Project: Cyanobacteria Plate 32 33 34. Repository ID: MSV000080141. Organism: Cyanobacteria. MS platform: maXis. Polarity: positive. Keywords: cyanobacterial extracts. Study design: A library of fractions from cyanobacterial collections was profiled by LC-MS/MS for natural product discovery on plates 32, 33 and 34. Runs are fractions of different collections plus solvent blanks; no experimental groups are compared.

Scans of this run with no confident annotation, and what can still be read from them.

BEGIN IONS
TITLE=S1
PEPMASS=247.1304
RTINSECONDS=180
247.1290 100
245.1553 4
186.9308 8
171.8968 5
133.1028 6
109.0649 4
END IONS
Tentative composition C13H20NaO3+. This scan alone may not settle the call.

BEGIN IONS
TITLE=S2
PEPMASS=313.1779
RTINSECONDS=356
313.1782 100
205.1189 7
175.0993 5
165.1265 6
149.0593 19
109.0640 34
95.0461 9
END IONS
Formula candidates: C18H26NaO3+, score 0.10. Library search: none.

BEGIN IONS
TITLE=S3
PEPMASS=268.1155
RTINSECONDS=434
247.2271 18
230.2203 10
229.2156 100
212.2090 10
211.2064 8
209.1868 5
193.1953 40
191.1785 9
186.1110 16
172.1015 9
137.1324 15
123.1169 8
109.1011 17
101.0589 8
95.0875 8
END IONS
Small ions: 109.1011 C8H13+. Formula: undetermined. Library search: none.

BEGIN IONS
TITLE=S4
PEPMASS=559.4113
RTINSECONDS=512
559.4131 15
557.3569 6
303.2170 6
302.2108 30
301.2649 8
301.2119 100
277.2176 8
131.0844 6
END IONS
Formula candidates: C33H55N2O5+, score 0.35. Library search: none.

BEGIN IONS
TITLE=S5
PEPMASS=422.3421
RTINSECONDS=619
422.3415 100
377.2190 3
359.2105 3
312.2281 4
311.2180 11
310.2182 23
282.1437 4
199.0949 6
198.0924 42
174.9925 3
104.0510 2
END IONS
Formula candidates: C29H44NO+, score 0.65. Top candidate: [M+H]+ of C29H43NO. If C29H44NO+: assigned ions: 310.2182 C21H28NO+, 198.0924 C13H12NO+. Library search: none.

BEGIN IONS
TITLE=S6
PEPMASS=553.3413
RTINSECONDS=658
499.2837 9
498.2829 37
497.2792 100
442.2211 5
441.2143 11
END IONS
Precursor loses C4H8 to 497.2792. Formula candidates: C29H50N2O6P+, score 0.10. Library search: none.

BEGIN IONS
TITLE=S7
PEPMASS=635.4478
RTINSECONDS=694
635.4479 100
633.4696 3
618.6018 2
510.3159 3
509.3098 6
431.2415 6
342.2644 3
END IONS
Composition C35H64NaO8+; not identified further. This scan alone may not settle the call.

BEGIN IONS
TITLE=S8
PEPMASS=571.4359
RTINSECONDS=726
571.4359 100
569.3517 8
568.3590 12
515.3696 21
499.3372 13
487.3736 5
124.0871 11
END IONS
Tentative composition C34H60NaO5+. This scan alone may not settle the call.
Assigned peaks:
487.3736 C29H52NaO4+ (loss of C5H8O)
499.3372 C29H48NaO5+ (loss of C5H12)
515.3696 C30H52NaO5+ (loss of C4H8)
571.4359 C34H60NaO5+ (precursor)

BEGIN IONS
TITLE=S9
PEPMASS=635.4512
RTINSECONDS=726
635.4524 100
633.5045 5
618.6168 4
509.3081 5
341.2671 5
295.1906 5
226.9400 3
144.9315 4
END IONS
Composition C35H64NaO8+; not identified further. This scan alone may not settle the call.
